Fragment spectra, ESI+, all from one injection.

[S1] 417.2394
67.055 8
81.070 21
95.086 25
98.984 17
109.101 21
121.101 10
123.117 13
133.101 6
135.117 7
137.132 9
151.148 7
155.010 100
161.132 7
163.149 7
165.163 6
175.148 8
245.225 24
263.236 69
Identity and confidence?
Tentative composition C21H38O6P+. Elutes at 388 s.
Ranked candidates for C21H37O6P [M+H]+: 0.41 CPA(18:2(9Z,12Z)/0:0), CCCCCC=CCC=CCCCCCCCC(=O)OCC1COP(=O)(O)O1; 0.59 other
Fragment ions: m/z 67.055 C5H7+; m/z 81.070 C6H9+; m/z 95.086 C7H11+; m/z 98.984 H4O4P+; m/z 109.101 C8H13+; m/z 121.101 C9H13+; m/z 123.117 C9H15+; m/z 133.101 C10H13+; m/z 135.117 C10H15+; m/z 137.132 C10H17+; m/z 151.148 C11H19+; m/z 155.010 C3H8O5P+; m/z 161.132 C12H17+; m/z 163.149 C12H19+; m/z 165.163 C12H21+; m/z 175.148 C13H19+; m/z 245.225 C18H29+; m/z 263.236 C18H31O+

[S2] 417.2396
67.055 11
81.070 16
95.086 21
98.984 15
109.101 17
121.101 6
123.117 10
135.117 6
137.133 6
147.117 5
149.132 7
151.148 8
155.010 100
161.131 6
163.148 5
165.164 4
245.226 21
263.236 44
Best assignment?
Tentative composition C21H38O6P+. Elutes at 380 s.
Ranked candidates for C21H37O6P [M+H]+: 0.41 CPA(18:2(9Z,12Z)/0:0), CCCCCC=CCC=CCCCCCCCC(=O)OCC1COP(=O)(O)O1; 0.59 other
Fragment ions: m/z 67.055 C5H7+; m/z 81.070 C6H9+; m/z 95.086 C7H11+; m/z 98.984 H4O4P+; m/z 109.101 C8H13+; m/z 121.101 C9H13+; m/z 123.117 C9H15+; m/z 135.117 C10H15+; m/z 137.133 C10H17+; m/z 147.117 C11H15+; m/z 149.132 C11H17+; m/z 151.148 C11H19+; m/z 155.010 C3H8O5P+; m/z 163.148 C12H19+; m/z 165.164 C12H21+; m/z 245.226 C18H29+; m/z 263.236 C18H31O+

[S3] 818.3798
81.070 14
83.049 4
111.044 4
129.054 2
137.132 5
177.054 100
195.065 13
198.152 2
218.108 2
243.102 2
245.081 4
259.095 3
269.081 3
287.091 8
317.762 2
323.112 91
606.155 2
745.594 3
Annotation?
Tentative composition C38H60NO18+. This ion alone may not settle the call. Elutes at 341 s.
Fragment ions: m/z 81.070 C6H9+; m/z 137.132 C10H17+; m/z 177.054 C10H9O3+; m/z 195.065 C10H11O4+; m/z 287.091 C16H15O5+; m/z 323.112 C16H19O7+

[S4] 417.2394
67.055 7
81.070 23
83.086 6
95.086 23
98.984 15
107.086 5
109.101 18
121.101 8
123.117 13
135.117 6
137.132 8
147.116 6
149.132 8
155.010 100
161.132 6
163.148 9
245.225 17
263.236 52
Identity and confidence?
Tentative composition C21H38O6P+. Elutes at 386 s.
Ranked candidates for C21H37O6P [M+H]+: 0.41 CPA(18:2(9Z,12Z)/0:0), CCCCCC=CCC=CCCCCCCCC(=O)OCC1COP(=O)(O)O1; 0.59 other
Fragment ions: m/z 67.055 C5H7+; m/z 81.070 C6H9+; m/z 83.086 C6H11+; m/z 95.086 C7H11+; m/z 98.984 H4O4P+; m/z 107.086 C8H11+; m/z 109.101 C8H13+; m/z 121.101 C9H13+; m/z 123.117 C9H15+; m/z 135.117 C10H15+; m/z 137.132 C10H17+; m/z 147.116 C11H15+; m/z 149.132 C11H17+; m/z 155.010 C3H8O5P+; m/z 161.132 C12H17+; m/z 163.148 C12H19+; m/z 245.225 C18H29+; m/z 263.236 C18H31O+

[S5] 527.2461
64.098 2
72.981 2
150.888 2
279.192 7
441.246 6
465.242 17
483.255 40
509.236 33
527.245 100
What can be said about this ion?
Likely formula C24H40O11 ([M+Na]+, ion C24H40NaO11+). Elutes at 331 s.
Fragment ions: m/z 279.192 C15H28NaO3+; m/z 441.246 C21H38NaO8+ (loss of C3H2O3); m/z 483.255 C23H40NaO9+ (loss of CO2); m/z 509.236 C24H38NaO10+ (loss of H2O); m/z 527.245 C24H40NaO11+ precursor

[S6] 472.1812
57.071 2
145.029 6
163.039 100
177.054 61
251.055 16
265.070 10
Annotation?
Ranked ion formulas (unconfirmed): C21H30NO11+, score 0.79. The first would be C21H26O11 as [M+NH4]+. Assuming C21H30NO11+: fragment formulas: 265.070 C13H13O6+, 251.055 C12H11O6+, 177.054 C10H9O3+, 163.039 C9H7O3+, 145.029 C9H5O2+. Elutes at 380 s.

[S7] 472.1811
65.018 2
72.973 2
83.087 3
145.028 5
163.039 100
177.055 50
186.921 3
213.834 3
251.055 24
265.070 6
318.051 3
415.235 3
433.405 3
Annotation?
Ranked ion formulas (unconfirmed): C21H30NO11+, score 0.71. The first would be C21H26O11 as [M+NH4]+. Assuming C21H30NO11+: fragment formulas: 265.070 C13H13O6+, 251.055 C12H11O6+, 177.055 C10H9O3+, 163.039 C9H7O3+, 145.028 C9H5O2+. Elutes at 381 s.

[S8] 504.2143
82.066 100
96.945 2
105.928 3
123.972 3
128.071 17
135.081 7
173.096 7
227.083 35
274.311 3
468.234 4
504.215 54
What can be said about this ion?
Low-mass fragments fit 135.081 C9H11O+, 128.071 C6H10NO2+. Elutes at 360 s.

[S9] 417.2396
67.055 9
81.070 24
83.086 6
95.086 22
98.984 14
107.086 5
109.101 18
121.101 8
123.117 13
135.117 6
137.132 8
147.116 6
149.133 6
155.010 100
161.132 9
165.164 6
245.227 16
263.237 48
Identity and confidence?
Tentative composition C21H38O6P+. Elutes at 387 s.
Ranked candidates for C21H37O6P [M+H]+: 0.41 CPA(18:2(9Z,12Z)/0:0), CCCCCC=CCC=CCCCCCCCC(=O)OCC1COP(=O)(O)O1; 0.59 other
Fragment ions: m/z 67.055 C5H7+; m/z 81.070 C6H9+; m/z 83.086 C6H11+; m/z 95.086 C7H11+; m/z 98.984 H4O4P+; m/z 107.086 C8H11+; m/z 109.101 C8H13+; m/z 121.101 C9H13+; m/z 123.117 C9H15+; m/z 135.117 C10H15+; m/z 137.132 C10H17+; m/z 147.116 C11H15+; m/z 149.133 C11H17+; m/z 155.010 C3H8O5P+; m/z 161.132 C12H17+; m/z 165.164 C12H21+; m/z 245.227 C18H29+; m/z 263.237 C18H31O+

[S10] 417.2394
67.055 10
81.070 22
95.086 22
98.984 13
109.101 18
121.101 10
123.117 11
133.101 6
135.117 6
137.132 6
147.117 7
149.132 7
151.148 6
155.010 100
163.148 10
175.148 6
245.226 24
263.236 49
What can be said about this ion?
Tentative composition C21H38O6P+. Elutes at 390 s.
Ranked candidates for C21H37O6P [M+H]+: 0.41 CPA(18:2(9Z,12Z)/0:0), CCCCCC=CCC=CCCCCCCCC(=O)OCC1COP(=O)(O)O1; 0.59 other
Fragment ions: m/z 67.055 C5H7+; m/z 81.070 C6H9+; m/z 95.086 C7H11+; m/z 98.984 H4O4P+; m/z 109.101 C8H13+; m/z 121.101 C9H13+; m/z 123.117 C9H15+; m/z 133.101 C10H13+; m/z 135.117 C10H15+; m/z 137.132 C10H17+; m/z 147.117 C11H15+; m/z 149.132 C11H17+; m/z 151.148 C11H19+; m/z 155.010 C3H8O5P+; m/z 163.148 C12H19+; m/z 175.148 C13H19+; m/z 245.226 C18H29+; m/z 263.236 C18H31O+

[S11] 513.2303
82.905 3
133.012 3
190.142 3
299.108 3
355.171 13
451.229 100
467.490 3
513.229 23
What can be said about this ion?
Tentative composition C23H38NaO11+. This ion alone may not settle the call. Elutes at 349 s.
Fragment ions: m/z 451.229 C22H36NaO8+ (loss of CH2O3); m/z 513.229 C23H38NaO11+ precursor

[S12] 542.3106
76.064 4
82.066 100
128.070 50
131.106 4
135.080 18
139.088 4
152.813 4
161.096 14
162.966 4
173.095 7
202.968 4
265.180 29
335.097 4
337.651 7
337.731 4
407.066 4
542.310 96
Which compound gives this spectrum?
Tentative composition C31H44NO7+. This ion alone may not settle the call. Elutes at 388 s.
Fragment ions: m/z 82.066 C5H8N+; m/z 128.070 C6H10NO2+; m/z 131.106 C7H15O2+; m/z 135.080 C9H11O+; m/z 161.096 C11H13O+; m/z 173.095 C12H13O+; m/z 265.180 C16H25O3+; m/z 542.310 C31H44NO7+ precursor

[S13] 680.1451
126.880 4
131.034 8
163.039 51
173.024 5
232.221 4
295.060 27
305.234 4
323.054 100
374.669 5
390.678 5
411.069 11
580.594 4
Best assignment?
Low-mass fragments fit 131.034 C5H7O4+. Ranked ion formulas (unconfirmed): C21H36N3O18P2+, score 0.10. Elutes at 338 s.

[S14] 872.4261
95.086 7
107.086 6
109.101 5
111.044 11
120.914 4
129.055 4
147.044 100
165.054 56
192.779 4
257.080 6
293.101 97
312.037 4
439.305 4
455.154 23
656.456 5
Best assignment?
Likely formula C42H62O18 ([M+NH4]+, ion C42H66NO18+). Elutes at 337 s.
Fragment ions: m/z 95.086 C7H11+; m/z 107.086 C8H11+; m/z 109.101 C8H13+; m/z 111.044 C6H7O2+; m/z 129.055 C6H9O3+; m/z 147.044 C9H7O2+; m/z 165.054 C9H9O3+; m/z 257.080 C15H13O4+; m/z 293.101 C15H17O6+; m/z 439.305 C25H43O6+; m/z 455.154 C21H27O11+

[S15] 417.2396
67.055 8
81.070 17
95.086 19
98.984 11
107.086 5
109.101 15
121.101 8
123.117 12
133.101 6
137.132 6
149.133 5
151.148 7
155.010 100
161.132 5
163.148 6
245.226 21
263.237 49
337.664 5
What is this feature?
Tentative composition C21H38O6P+. Elutes at 386 s.
Ranked candidates for C21H37O6P [M+H]+: 0.41 CPA(18:2(9Z,12Z)/0:0), CCCCCC=CCC=CCCCCCCCC(=O)OCC1COP(=O)(O)O1; 0.59 other
Fragment ions: m/z 67.055 C5H7+; m/z 81.070 C6H9+; m/z 95.086 C7H11+; m/z 98.984 H4O4P+; m/z 107.086 C8H11+; m/z 109.101 C8H13+; m/z 121.101 C9H13+; m/z 123.117 C9H15+; m/z 133.101 C10H13+; m/z 137.132 C10H17+; m/z 149.133 C11H17+; m/z 151.148 C11H19+; m/z 155.010 C3H8O5P+; m/z 161.132 C12H17+; m/z 163.148 C12H19+; m/z 245.226 C18H29+; m/z 263.237 C18H31O+

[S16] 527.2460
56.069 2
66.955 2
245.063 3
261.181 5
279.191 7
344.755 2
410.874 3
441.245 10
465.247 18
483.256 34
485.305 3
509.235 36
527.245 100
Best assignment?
Likely formula C24H40O11 ([M+Na]+, ion C24H40NaO11+). Elutes at 330 s.
Fragment ions: m/z 245.063 C8H14NaO7+; m/z 441.245 C21H38NaO8+ (loss of C3H2O3); m/z 465.247 C23H38NaO8+ (loss of CH2O3); m/z 483.256 C23H40NaO9+ (loss of CO2); m/z 509.235 C24H38NaO10+ (loss of H2O); m/z 527.245 C24H40NaO11+ precursor

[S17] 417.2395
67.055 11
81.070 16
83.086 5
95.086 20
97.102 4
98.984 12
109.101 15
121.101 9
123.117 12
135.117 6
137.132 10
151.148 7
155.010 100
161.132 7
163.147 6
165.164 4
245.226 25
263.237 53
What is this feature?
Tentative composition C21H38O6P+. Elutes at 389 s.
Ranked candidates for C21H37O6P [M+H]+: 0.41 CPA(18:2(9Z,12Z)/0:0), CCCCCC=CCC=CCCCCCCCC(=O)OCC1COP(=O)(O)O1; 0.59 other
Fragment ions: m/z 67.055 C5H7+; m/z 81.070 C6H9+; m/z 83.086 C6H11+; m/z 95.086 C7H11+; m/z 97.102 C7H13+; m/z 98.984 H4O4P+; m/z 109.101 C8H13+; m/z 121.101 C9H13+; m/z 123.117 C9H15+; m/z 135.117 C10H15+; m/z 137.132 C10H17+; m/z 151.148 C11H19+; m/z 155.010 C3H8O5P+; m/z 161.132 C12H17+; m/z 163.147 C12H19+; m/z 245.226 C18H29+; m/z 263.237 C18H31O+

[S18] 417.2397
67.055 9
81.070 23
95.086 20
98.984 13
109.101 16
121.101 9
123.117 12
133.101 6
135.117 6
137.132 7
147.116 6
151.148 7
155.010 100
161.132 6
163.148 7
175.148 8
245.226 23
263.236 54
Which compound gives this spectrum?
Tentative composition C21H38O6P+. Elutes at 384 s.
Ranked candidates for C21H37O6P [M+H]+: 0.41 CPA(18:2(9Z,12Z)/0:0), CCCCCC=CCC=CCCCCCCCC(=O)OCC1COP(=O)(O)O1; 0.59 other
Fragment ions: m/z 67.055 C5H7+; m/z 81.070 C6H9+; m/z 95.086 C7H11+; m/z 98.984 H4O4P+; m/z 109.101 C8H13+; m/z 121.101 C9H13+; m/z 123.117 C9H15+; m/z 133.101 C10H13+; m/z 135.117 C10H15+; m/z 137.132 C10H17+; m/z 147.116 C11H15+; m/z 151.148 C11H19+; m/z 155.010 C3H8O5P+; m/z 161.132 C12H17+; m/z 163.148 C12H19+; m/z 175.148 C13H19+; m/z 245.226 C18H29+; m/z 263.236 C18H31O+

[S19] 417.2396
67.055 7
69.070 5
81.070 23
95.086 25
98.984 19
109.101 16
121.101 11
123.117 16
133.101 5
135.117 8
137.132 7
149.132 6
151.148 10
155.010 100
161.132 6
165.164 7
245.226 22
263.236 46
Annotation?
Tentative composition C21H38O6P+. Elutes at 383 s.
Ranked candidates for C21H37O6P [M+H]+: 0.41 CPA(18:2(9Z,12Z)/0:0), CCCCCC=CCC=CCCCCCCCC(=O)OCC1COP(=O)(O)O1; 0.59 other
Fragment ions: m/z 67.055 C5H7+; m/z 69.070 C5H9+; m/z 81.070 C6H9+; m/z 95.086 C7H11+; m/z 98.984 H4O4P+; m/z 109.101 C8H13+; m/z 121.101 C9H13+; m/z 123.117 C9H15+; m/z 133.101 C10H13+; m/z 135.117 C10H15+; m/z 137.132 C10H17+; m/z 149.132 C11H17+; m/z 151.148 C11H19+; m/z 155.010 C3H8O5P+; m/z 161.132 C12H17+; m/z 165.164 C12H21+; m/z 245.226 C18H29+; m/z 263.236 C18H31O+

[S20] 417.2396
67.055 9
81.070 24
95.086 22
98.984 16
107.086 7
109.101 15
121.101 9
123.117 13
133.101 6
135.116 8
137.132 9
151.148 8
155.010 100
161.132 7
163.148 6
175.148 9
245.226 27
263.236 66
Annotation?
Tentative composition C21H38O6P+. Elutes at 382 s.
Ranked candidates for C21H37O6P [M+H]+: 0.41 CPA(18:2(9Z,12Z)/0:0), CCCCCC=CCC=CCCCCCCCC(=O)OCC1COP(=O)(O)O1; 0.59 other
Fragment ions: m/z 67.055 C5H7+; m/z 81.070 C6H9+; m/z 95.086 C7H11+; m/z 98.984 H4O4P+; m/z 107.086 C8H11+; m/z 109.101 C8H13+; m/z 121.101 C9H13+; m/z 123.117 C9H15+; m/z 133.101 C10H13+; m/z 135.116 C10H15+; m/z 137.132 C10H17+; m/z 151.148 C11H19+; m/z 155.010 C3H8O5P+; m/z 161.132 C12H17+; m/z 163.148 C12H19+; m/z 175.148 C13H19+; m/z 245.226 C18H29+; m/z 263.236 C18H31O+

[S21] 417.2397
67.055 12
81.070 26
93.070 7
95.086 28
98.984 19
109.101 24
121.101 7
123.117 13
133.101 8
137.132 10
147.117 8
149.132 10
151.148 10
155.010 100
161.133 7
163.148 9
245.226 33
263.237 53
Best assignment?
Tentative composition C21H38O6P+. Elutes at 384 s.
Ranked candidates for C21H37O6P [M+H]+: 0.41 CPA(18:2(9Z,12Z)/0:0), CCCCCC=CCC=CCCCCCCCC(=O)OCC1COP(=O)(O)O1; 0.59 other
Fragment ions: m/z 67.055 C5H7+; m/z 81.070 C6H9+; m/z 93.070 C7H9+; m/z 95.086 C7H11+; m/z 98.984 H4O4P+; m/z 109.101 C8H13+; m/z 121.101 C9H13+; m/z 123.117 C9H15+; m/z 133.101 C10H13+; m/z 137.132 C10H17+; m/z 147.117 C11H15+; m/z 149.132 C11H17+; m/z 151.148 C11H19+; m/z 155.010 C3H8O5P+; m/z 161.133 C12H17+; m/z 163.148 C12H19+; m/z 245.226 C18H29+; m/z 263.237 C18H31O+

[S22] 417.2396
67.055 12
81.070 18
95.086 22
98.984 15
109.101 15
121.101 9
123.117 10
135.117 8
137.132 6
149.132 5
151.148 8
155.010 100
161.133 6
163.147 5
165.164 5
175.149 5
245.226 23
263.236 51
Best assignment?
Tentative composition C21H38O6P+. Elutes at 385 s.
Ranked candidates for C21H37O6P [M+H]+: 0.41 CPA(18:2(9Z,12Z)/0:0), CCCCCC=CCC=CCCCCCCCC(=O)OCC1COP(=O)(O)O1; 0.59 other
Fragment ions: m/z 67.055 C5H7+; m/z 81.070 C6H9+; m/z 95.086 C7H11+; m/z 98.984 H4O4P+; m/z 109.101 C8H13+; m/z 121.101 C9H13+; m/z 123.117 C9H15+; m/z 135.117 C10H15+; m/z 137.132 C10H17+; m/z 149.132 C11H17+; m/z 151.148 C11H19+; m/z 155.010 C3H8O5P+; m/z 161.133 C12H17+; m/z 163.147 C12H19+; m/z 165.164 C12H21+; m/z 175.149 C13H19+; m/z 245.226 C18H29+; m/z 263.236 C18H31O+

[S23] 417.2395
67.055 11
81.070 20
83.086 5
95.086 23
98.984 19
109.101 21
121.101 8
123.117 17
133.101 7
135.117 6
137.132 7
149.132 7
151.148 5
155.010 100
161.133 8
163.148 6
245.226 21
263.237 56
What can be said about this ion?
Tentative composition C21H38O6P+. Elutes at 387 s.
Ranked candidates for C21H37O6P [M+H]+: 0.41 CPA(18:2(9Z,12Z)/0:0), CCCCCC=CCC=CCCCCCCCC(=O)OCC1COP(=O)(O)O1; 0.59 other
Fragment ions: m/z 67.055 C5H7+; m/z 81.070 C6H9+; m/z 83.086 C6H11+; m/z 95.086 C7H11+; m/z 98.984 H4O4P+; m/z 109.101 C8H13+; m/z 121.101 C9H13+; m/z 123.117 C9H15+; m/z 133.101 C10H13+; m/z 135.117 C10H15+; m/z 137.132 C10H17+; m/z 149.132 C11H17+; m/z 151.148 C11H19+; m/z 155.010 C3H8O5P+; m/z 161.133 C12H17+; m/z 163.148 C12H19+; m/z 245.226 C18H29+; m/z 263.237 C18H31O+

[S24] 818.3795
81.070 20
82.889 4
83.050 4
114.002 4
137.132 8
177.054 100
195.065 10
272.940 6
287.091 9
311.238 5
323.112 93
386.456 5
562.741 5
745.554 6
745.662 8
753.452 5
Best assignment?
Likely formula C38H56O18 ([M+NH4]+, ion C38H60NO18+). This ion alone may not settle the call. Elutes at 343 s.
Fragment ions: m/z 81.070 C6H9+; m/z 83.050 C5H7O+; m/z 137.132 C10H17+; m/z 177.054 C10H9O3+; m/z 195.065 C10H11O4+; m/z 287.091 C16H15O5+; m/z 323.112 C16H19O7+

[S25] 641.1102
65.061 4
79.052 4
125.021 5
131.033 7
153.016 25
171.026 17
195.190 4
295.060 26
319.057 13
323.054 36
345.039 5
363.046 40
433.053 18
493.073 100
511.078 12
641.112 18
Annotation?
Ranked ion formulas (unconfirmed): C28H26NaO16+, score 0.86. The first would be C28H26O16 as [M+Na]+. Assuming C28H26NaO16+: main product ions: 493.073 C23H18NaO11+, 433.053 C21H14NaO9+, 363.046 C18H12NaO7+, 323.054 C18H11O6+, 319.057 C17H12NaO5+, 295.060 C17H11O5+, 171.026 C5H8NaO5+, 153.016 C5H6NaO4+, 131.033 C5H7O4+, 125.021 C4H6NaO3+. Elutes at 332 s.

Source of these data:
Organism: Rhaphiolepis umbellata
Instrument: Orbitrap Fusion
Setting: botanical garden, adult live plants
Material: stem
Study: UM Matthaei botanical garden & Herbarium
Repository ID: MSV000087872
